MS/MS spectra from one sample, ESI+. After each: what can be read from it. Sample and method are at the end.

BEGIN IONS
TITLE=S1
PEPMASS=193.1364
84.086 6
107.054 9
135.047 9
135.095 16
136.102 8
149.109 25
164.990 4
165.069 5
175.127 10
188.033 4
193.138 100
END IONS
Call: Tentative formulas, best first: C9H22O2P+, score 0.84. If right, neutral C9H21O2P, [M+H]+. Elutes at 0.8 min.

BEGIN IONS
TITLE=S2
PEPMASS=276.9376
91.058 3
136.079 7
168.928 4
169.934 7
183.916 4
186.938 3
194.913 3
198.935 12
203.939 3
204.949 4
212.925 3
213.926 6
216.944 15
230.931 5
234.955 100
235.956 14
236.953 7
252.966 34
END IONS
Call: Reads as inorganic or metal-containing ion. Elutes at 1.6 min.

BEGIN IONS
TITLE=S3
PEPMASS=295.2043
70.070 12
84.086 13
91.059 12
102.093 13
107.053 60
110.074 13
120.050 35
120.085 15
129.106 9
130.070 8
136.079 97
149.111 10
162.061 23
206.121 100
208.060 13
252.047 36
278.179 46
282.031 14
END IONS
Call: Neutral losses: NH3 to 278.179. Elutes at 2.9 min.

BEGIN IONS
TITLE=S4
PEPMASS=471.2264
107.054 22
137.064 20
145.031 20
147.048 43
157.113 53
177.059 96
204.108 29
206.121 78
234.117 33
236.131 64
255.104 48 C16H15O3+
292.204 21 C16H26N3O2+
295.101 19
297.115 49 C18H17O4+
315.125 27 C18H19O5+
322.217 20
455.257 32
471.226 100 C24H31N4O6+ precursor
END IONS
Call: Likely formula C24H30N4O6 ([M+H]+, ion C24H31N4O6+). Elutes at 3.7 min.
Candidates for C24H30N4O6 [M+H]+, with the chance of each: Cc1oc2c(C)c3oc(=O)c(CCC(=O)NC(CCCNC(=N)N)C(=O)O)c(C)c3cc2c1C (in silico): 0.22; other: 0.78

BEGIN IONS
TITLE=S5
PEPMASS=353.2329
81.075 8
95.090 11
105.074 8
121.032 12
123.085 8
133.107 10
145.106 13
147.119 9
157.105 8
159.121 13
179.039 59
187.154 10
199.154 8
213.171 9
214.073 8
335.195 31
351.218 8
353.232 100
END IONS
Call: Ion formula probably C20H33O5+. This scan alone may not settle the call. Much of the strong signal is not assigned to this ion. Elutes at 5.3 min.

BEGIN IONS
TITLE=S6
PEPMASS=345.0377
95.087 6
107.089 10
133.106 5
147.122 8
149.100 5
161.137 6
163.152 5
240.036 5
240.234 15
241.045 68 C13H9N2OS+
242.051 10
258.006 39 C13H8NOS2+
259.008 9
260.012 6
273.165 5
299.033 100 C15H11N2OS2+
300.038 26
345.038 40 C16H13N2O3S2+ precursor
END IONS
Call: Likely formula C16H12N2O3S2 ([M+H]+, ion C16H13N2O3S2+). Elutes at 5.3 min.
Candidates for C16H12N2O3S2 [M+H]+, with the chance of each: COc1ccc2c(ccc3nc(C4=NC(C(=O)O)CS4)sc32)c1 (in silico): 0.09; O=C(O)C1CSC(C2=NC3=CC(C=c4cc(O)ccc4=C3)S2)=N1: 0.03; other: 0.88

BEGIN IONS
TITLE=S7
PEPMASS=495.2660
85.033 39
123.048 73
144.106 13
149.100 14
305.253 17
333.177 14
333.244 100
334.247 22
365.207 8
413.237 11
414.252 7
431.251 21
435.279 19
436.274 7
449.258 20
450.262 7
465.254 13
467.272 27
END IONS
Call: Neutral losses: CO to 467.272, CH2O to 465.254, CH2O2 + H2O to 431.251. Elutes at 5.7 min.

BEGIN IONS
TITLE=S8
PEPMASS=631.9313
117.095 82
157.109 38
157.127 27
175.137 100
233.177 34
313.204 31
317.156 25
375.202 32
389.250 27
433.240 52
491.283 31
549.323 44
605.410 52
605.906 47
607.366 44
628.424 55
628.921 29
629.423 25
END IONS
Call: Not annotated. Elutes at 8.0 min.

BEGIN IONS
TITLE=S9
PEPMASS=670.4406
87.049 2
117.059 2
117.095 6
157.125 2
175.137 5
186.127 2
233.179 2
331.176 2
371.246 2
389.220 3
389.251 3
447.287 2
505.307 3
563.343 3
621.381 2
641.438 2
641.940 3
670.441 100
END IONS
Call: Unassigned. Elutes at 8.4 min.

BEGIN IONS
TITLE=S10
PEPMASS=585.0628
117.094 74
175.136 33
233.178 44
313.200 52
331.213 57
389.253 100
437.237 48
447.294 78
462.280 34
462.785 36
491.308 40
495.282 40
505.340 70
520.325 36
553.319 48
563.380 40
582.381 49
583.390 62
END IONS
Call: No annotation. Elutes at 8.5 min.

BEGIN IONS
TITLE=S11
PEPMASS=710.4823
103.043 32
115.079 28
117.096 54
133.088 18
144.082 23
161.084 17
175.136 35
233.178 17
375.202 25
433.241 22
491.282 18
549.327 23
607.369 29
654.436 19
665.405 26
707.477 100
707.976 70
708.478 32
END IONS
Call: Not annotated. Elutes at 8.6 min.

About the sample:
Organism: Mus musculus
Mass spectrometer: impact
Latitude and longitude as deposited: 32.84 N, 117.26 W
Extract: 50% methanol
Material: feces
Time: day 28 post-infection
Health: Chagas disease (infected)
Method: LC-MS C18 positive ESI, maXis Impact
Infection phase: post
Treatment: Trypanosoma cruzi infection (CL+Luc)
